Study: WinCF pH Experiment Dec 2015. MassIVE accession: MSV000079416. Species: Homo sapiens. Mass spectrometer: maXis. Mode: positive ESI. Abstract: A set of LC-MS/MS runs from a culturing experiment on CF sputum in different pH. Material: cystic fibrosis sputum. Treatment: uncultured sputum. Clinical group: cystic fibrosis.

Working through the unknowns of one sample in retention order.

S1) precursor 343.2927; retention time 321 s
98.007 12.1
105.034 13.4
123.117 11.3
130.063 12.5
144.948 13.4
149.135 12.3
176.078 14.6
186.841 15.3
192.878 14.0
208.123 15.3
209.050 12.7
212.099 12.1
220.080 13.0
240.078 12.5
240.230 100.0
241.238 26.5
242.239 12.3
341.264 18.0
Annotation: Tentative composition C19H39N2O3+. Much of the strong signal is not assigned to this ion.

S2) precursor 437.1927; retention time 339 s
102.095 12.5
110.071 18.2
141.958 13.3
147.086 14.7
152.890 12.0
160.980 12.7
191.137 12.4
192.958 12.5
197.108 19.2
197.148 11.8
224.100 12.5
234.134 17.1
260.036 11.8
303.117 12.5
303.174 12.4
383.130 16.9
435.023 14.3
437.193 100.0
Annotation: Tentative composition C24H30NaO6+. This ion alone may not settle the call. Much of the strong signal is not assigned to this ion.

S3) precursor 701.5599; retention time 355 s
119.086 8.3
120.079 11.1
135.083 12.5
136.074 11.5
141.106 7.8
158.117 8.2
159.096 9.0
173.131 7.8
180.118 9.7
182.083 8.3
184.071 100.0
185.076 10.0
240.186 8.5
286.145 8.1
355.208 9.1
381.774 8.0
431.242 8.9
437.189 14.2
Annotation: Tentative composition C39H78N2O6P+. A better scan would help confirm this. Much of the strong signal is not assigned to this ion.

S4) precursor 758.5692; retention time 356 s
124.997 5.3
157.087 5.6
183.151 6.2
184.072 100.0
185.076 13.0
211.137 10.5
225.277 5.5
292.107 6.5 <C15H19NO3P+>
310.287 7.9
316.212 7.2 <C16H30NO5+>
338.099 5.4 <C12H21NO8P+>
401.231 5.6
437.194 17.3
467.368 5.4
623.684 5.7
640.778 5.6
756.434 5.6
758.573 10.1 <precursor>
Annotation: Probably PC 34:2, C42H80NO8P, as [M+H]+. Estimated probability 0.77.

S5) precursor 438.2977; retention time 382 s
95.087 6.0
98.099 6.4
98.986 9.6
110.075 7.0
130.063 5.4
142.025 5.3 <C2H9NO4P+>
155.007 11.8
161.093 6.0
167.046 6.2 <C5H12O4P+>
173.031 6.5
240.097 12.0 <C8H19NO5P+>
252.267 5.5 <C17H34N+>
266.283 100.0 <C18H36N+>
267.287 34.1
268.290 6.9
284.290 21.5
364.267 7.6
383.150 6.3
Annotation: Tentatively the lipid LPE O-16:1 (C21H44NO6P, [M+H]+). Estimated probability 0.57.

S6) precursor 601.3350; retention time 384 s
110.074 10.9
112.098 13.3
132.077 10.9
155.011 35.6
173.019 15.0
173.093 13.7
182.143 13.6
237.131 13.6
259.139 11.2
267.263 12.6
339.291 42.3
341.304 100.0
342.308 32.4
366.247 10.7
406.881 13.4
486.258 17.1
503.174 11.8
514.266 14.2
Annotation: Tentative composition C27H54O12P+. A better scan would help confirm this.

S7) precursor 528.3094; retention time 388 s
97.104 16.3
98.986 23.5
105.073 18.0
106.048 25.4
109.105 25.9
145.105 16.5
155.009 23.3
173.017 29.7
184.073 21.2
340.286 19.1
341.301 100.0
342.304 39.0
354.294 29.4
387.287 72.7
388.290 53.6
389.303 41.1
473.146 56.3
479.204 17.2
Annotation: No formula scored well. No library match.

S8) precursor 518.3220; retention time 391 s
95.087 4.9
104.107 48.7 <C5H14NO+>
116.072 4.7
125.001 4.8
129.101 4.9
136.075 9.2 <C8H10NO+>
136.930 4.9
152.111 5.1
184.072 100.0
184.104 8.8
240.146 5.5
258.108 7.2 <C8H21NO6P+>
291.228 7.4
313.272 9.6 <C19H37O3+>
459.247 32.9 <C23H40O7P+ (loss of C3H9N)>
460.251 10.0
461.045 4.9
504.341 5.4
Annotation: Likely formula C26H48NO7P ([M+H]+, ion C26H49NO7P+). Class: Glycerophospholipids. Estimated probability 0.79.

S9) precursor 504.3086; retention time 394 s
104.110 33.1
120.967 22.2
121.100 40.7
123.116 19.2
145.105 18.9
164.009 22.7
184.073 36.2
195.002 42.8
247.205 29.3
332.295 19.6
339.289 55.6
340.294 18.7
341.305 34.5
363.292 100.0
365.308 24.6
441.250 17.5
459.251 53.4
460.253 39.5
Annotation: Tentative composition C25H47NO7P+. A better scan would help confirm this.

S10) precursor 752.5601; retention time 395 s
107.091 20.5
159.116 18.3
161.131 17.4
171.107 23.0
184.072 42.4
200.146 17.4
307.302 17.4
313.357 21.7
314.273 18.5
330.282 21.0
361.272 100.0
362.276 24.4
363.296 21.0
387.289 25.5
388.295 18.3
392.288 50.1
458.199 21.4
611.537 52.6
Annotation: By mass alone: 161.131 C12H17+, 159.116 C12H15+. No formula scored well. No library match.

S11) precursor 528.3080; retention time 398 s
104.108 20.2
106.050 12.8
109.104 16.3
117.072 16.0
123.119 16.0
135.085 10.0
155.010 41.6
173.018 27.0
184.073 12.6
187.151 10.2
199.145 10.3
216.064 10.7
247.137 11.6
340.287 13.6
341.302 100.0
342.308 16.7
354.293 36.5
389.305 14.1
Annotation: By mass alone: 106.050 C3H8NO3+, 104.108 C5H14NO+. Often a marker: 104.108 (choline); isomers are possible. No formula scored well. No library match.

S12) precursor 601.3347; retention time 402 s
111.121 14.0
133.085 13.7 <C6H13O3+>
155.009 17.0 <C3H8O5P+>
200.179 7.1
249.255 9.1 <C18H33+>
261.036 8.0 <C6H14O9P+>
267.267 9.4 <C18H35O+>
285.276 9.3 <C18H37O2+>
286.279 8.0
293.210 8.5 <C18H29O3+>
318.297 7.1
336.073 7.2
339.281 7.3
341.305 100.0 <C21H41O3+>
342.306 27.2
343.310 13.7
459.243 8.9
475.217 7.4
Annotation: Tentatively the lipid LPI 18:0 (C27H53O12P, [M+H]+). Estimated probability 0.54.

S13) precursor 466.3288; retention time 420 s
109.101 7.6 <C8H13+>
133.085 9.6
155.008 8.0
197.047 5.5
227.047 5.7
292.297 38.6 <C20H38N+>
293.305 10.3
294.315 100.0 <C20H40N+>
295.316 34.5
312.324 26.5 <C20H42NO+>
313.017 7.2
313.323 17.2
329.347 5.7
359.235 8.4
392.288 9.2
448.312 6.2
463.299 25.7
464.308 16.5
Annotation: Tentatively the lipid LPE O-18:1 (C23H48NO6P, [M+H]+). Estimated probability 0.57.

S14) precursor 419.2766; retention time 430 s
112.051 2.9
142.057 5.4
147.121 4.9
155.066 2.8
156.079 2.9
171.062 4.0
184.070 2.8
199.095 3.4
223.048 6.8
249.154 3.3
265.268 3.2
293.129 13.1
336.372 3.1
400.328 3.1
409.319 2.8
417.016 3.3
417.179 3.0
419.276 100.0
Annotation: Tentative composition C25H39O5+. A better scan would help confirm this.

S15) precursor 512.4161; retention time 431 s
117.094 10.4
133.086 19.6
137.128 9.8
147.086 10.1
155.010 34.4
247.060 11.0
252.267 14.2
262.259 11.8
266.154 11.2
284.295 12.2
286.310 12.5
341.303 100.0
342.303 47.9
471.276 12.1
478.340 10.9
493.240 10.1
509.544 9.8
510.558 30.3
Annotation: Tentative composition C26H58NO8+. A better scan would help confirm this. Much of the strong signal is not assigned to this ion.

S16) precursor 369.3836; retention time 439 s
97.102 12.3 <C7H13+>
104.108 5.5
133.071 5.9
135.122 5.7
137.130 5.7
147.132 5.9
161.139 6.8
164.107 6.5
184.074 18.8
205.203 6.2
206.044 7.0
324.325 100.0 <C21H42NO+ (loss of C2H7N)>
325.328 20.9
326.328 7.7
350.201 7.3
352.336 7.5
367.275 5.7
369.385 14.6 <precursor>
Annotation: Tentative composition C23H49N2O+. A better scan would help confirm this. Estimated probability 0.83.
Ranked candidates for C23H48N2O [M+H]+: 22% Stearamidopropyl dimethylamine, CCCCCCCCCCCCCCCCCC(=O)NCCCN(C)C | 9% N-[3-(dimethylamino)propyl]-16-methylheptadecanamide, CC(C)CCCCCCCCCCCCCCC(=O)NCCCN(C)C | 69% something else

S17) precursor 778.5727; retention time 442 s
121.100 18.6 <C9H13+>
146.981 16.8
175.149 15.9
184.074 100.0
185.075 18.6
203.177 19.0 <C15H23+>
315.306 13.3
337.274 13.6
361.273 80.0 <C23H37O3+>
362.275 21.2
387.287 43.8 <C25H39O3+>
388.289 29.6
389.301 27.9 <C25H41O3+>
390.307 18.7
418.305 20.4 <C22H45NO4P+>
577.517 14.2 <C37H69O4+>
637.561 14.4
721.481 22.3
Annotation: Tentative composition C45H81NO7P+. Estimated probability 0.68.

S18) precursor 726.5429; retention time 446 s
184.073 100.0
269.226 25.4 <C20H29+>
282.287 14.7
336.273 12.0
337.272 81.0 <C21H37O3+>
338.279 13.9 <C17H41NO3P+>
339.292 21.9 <C24H37N+•>
340.289 20.7
361.272 50.2 <C23H37O3+>
362.279 19.6 <C19H41NO3P+>
364.258 12.4 <C18H39NO4P+>
392.288 14.7 <C20H43NO4P+>
585.522 41.9 <C39H69O3+>
586.523 14.2
587.540 37.5 <C39H71O3+>
589.555 14.0 <C39H73O3+>
665.469 14.5
668.487 14.7
Annotation: Tentative composition C41H77NO7P+. A better scan would help confirm this. Estimated probability 0.74.

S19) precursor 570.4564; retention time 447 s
109.031 10.9
129.104 12.8
133.086 100.0 <C6H13O3+>
140.065 10.1
177.111 27.4 <C8H17O4+>
177.145 12.2
195.126 10.1
239.151 13.9 <C13H21NO3+•>
252.137 10.9
266.282 9.8 <C18H36N+>
285.009 9.8
286.309 10.3 <C18H40NO+>
327.199 10.7 <C14H31O8+>
344.197 11.2
371.221 17.2
435.326 12.0
457.156 10.1
513.290 11.1
Annotation: Tentative composition C29H64NO9+. Estimated probability 0.57.
Ranked candidates for C29H60O9 [M+NH4]+: 10% CCCCCCCCCCCCCOCCOCCOCCOCCOCCOCCOCCOCCO | 7% CC(C)CCCCCCCCCCOCCOCCOCCOCCOCCOCCOCCOCCO | 83% something else

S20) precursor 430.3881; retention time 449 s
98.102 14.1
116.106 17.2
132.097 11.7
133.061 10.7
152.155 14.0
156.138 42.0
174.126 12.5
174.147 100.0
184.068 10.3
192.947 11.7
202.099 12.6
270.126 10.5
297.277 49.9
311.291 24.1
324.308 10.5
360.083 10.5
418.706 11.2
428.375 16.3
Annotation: Tentative composition C25H52NO4+. A better scan would help confirm this.

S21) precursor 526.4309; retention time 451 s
129.101 5.8
131.069 9.2 <C6H11O3+>
133.086 100.0
134.090 17.1
135.086 6.7
177.108 39.6
184.071 13.4
258.277 6.7 <C16H36NO+>
271.316 5.7
283.172 9.8 <C12H27O7+>
313.270 6.1
327.202 9.6 <C14H31O8+>
328.201 9.3
341.301 8.2
369.774 6.7
389.315 5.9
465.311 5.5
502.340 6.0
Annotation: Likely formula C27H56O8 ([M+NH4]+, ion C27H60NO8+). A better scan would help confirm this. Estimated probability 0.89.
Ranked candidates for C27H56O8 [M+NH4]+: 14% CCCCCCCCCCCCCOCCOCCOCCOCCOCCOCCOCCO | 8% CCCCCCCCCCCC(C)OCCOCCOCCOCCOCCOCCOCCO (in silico) | 78% something else

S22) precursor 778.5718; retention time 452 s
184.071 100.0
270.315 15.9 <C18H40N+>
337.271 20.1 <C21H37O3+>
339.283 26.2
361.272 89.2 <C23H37O3+>
362.276 44.6
363.274 17.2
385.281 19.8
387.293 52.3 <C28H37N+•>
388.292 16.6
389.303 37.0 <C25H41O3+>
391.280 19.6
392.288 22.1 <C24H40O4+•>
416.286 17.9
636.525 15.2
637.555 19.4 <C43H73O3+>
639.577 25.2
721.475 21.8
Annotation: Tentative composition C45H81NO7P+. Estimated probability 0.74.

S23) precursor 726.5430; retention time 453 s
164.009 14.4 <C4H7NO4P+>
171.112 11.6
179.100 9.0
184.072 100.0
185.076 9.5
330.279 8.9 <C22H36NO+>
337.271 74.8 <C21H37O3+>
338.273 28.7
339.286 30.9 <C21H39O3+>
361.273 18.2 <C23H37O3+>
364.260 9.6
365.266 10.5 <C22H37O4+>
390.269 13.2
392.294 18.9 <C27H38NO+>
585.525 46.5 <C39H69O3+>
586.523 17.8
587.531 10.7
589.557 10.5 <C39H73O3+>
Annotation: Tentative composition C41H77NO7P+. A better scan would help confirm this. Estimated probability 0.78.

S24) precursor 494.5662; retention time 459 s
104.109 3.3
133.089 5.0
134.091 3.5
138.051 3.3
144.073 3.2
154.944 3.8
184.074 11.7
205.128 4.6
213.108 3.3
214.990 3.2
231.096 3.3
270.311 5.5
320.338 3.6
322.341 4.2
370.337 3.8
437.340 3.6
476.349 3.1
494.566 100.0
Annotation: No formula scored well. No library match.

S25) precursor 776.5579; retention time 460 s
131.085 5.6 <C10H11+>
164.009 5.9 <C4H7NO4P+>
168.063 7.8
171.118 6.2
184.073 100.0
185.072 7.1
186.078 7.6
274.091 7.1
339.285 10.5
361.273 32.1 <C23H37O3+>
362.277 8.5
387.290 12.1 <C25H39O3+>
389.304 7.9 <C25H41O3+>
390.277 5.1
418.303 7.3
605.549 9.5 <C39H73O4+>
637.560 5.6
721.473 6.2
Annotation: Tentative composition C45H79NO7P+. A better scan would help confirm this. Estimated probability 0.68.
